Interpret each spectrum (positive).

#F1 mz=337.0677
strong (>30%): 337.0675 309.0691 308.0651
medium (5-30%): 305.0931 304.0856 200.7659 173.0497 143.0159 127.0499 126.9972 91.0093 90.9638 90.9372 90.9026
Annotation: Tentative composition C17H14NaO6+. tR 11.0 min.

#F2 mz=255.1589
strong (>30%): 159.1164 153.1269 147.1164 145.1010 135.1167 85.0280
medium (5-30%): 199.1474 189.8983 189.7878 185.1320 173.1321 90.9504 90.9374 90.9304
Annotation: Tentative composition C14H23O4+. Confidence 0.86. tR 7.9 min.
Peak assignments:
- 85.0280 = C4H5O2+
- 135.1167 = C10H15+
- 145.1010 = C11H13+
- 147.1164 = C11H15+
- 153.1269 = C10H17O+
- 159.1164 = C12H15+
- 173.1321 = C13H17+

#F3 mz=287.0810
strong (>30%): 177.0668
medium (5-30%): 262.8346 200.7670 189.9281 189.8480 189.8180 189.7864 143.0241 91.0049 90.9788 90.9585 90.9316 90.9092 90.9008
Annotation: Tentative composition C9H21O6P2+. This scan alone may not settle the call. Much of the strong signal is not assigned to this ion. tR 11.7 min.

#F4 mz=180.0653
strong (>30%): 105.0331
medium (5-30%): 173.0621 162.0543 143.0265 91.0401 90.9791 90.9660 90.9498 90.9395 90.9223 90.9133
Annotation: Tentatively Hippuric acid, O=C(O)CNC(=O)c1ccccc1 (C9H9NO3, [M+H]+). tR 8.5 min.

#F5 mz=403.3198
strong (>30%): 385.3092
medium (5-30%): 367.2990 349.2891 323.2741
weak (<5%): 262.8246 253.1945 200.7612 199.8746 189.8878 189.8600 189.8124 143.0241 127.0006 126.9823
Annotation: Likely formula C26H42O3 ([M+H]+, ion C26H43O3+). Confidence 0.86. tR 8.3 min.
Possible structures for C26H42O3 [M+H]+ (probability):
- CC(=O)C12CCCCC1CC1C3CC(C)C4(O)CC(O)CCC4(C)C3CCC12C (0.34)
- CC(CCCC(C)(C)O)C1CCC2C(=CC=C3CC(O)CCC3=O)CCCC21C (0.17)
- 27-nor-22R-hydroxy-5alpha-cholestan-3,6-dione, CCCCC(O)C(C)C1CCC2C3CC(=O)C4CC(=O)CCC4(C)C3CCC12C (0.04)
- other (0.45)
Peak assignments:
- 349.2891 = C26H37+
- 367.2990 = C26H39O+
- 385.3092 = C26H41O2+

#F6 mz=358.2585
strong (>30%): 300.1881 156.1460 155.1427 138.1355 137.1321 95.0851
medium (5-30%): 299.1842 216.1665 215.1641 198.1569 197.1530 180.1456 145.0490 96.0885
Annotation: Tentative composition C19H36NO5+. This scan alone may not settle the call. Much of the strong signal is not assigned to this ion. tR 8.2 min.

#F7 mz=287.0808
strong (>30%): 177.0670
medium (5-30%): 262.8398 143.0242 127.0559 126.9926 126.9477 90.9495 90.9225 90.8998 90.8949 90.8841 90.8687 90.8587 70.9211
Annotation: Tentative composition C9H21O6P2+. Confidence 0.64. tR 9.6 min.
Possible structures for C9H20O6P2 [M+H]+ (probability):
- CCC1(COP(C)(=O)OC)COP(C)(=O)OC1 (0.38)
- other (0.62)
Peak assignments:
- 177.0670 = C7H14O3P+

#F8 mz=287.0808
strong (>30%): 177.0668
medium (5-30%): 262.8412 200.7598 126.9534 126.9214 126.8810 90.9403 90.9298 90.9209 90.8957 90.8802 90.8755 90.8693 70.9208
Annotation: Likely formula C9H20O6P2 ([M+H]+, ion C9H21O6P2+). This scan alone may not settle the call. Confidence 0.71. tR 9.8 min.
Possible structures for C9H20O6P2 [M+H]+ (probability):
- CCC1(COP(C)(=O)OC)COP(C)(=O)OC1 (0.31)
- other (0.69)
Peak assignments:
- 177.0668 = C7H14O3P+

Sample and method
Organism: Homo sapiens
MS platform: LTQ Orbitrap
Material: urine
Method: positive ionization, DDA, LTQ Orbitrap
Time: 240 min
Treatment: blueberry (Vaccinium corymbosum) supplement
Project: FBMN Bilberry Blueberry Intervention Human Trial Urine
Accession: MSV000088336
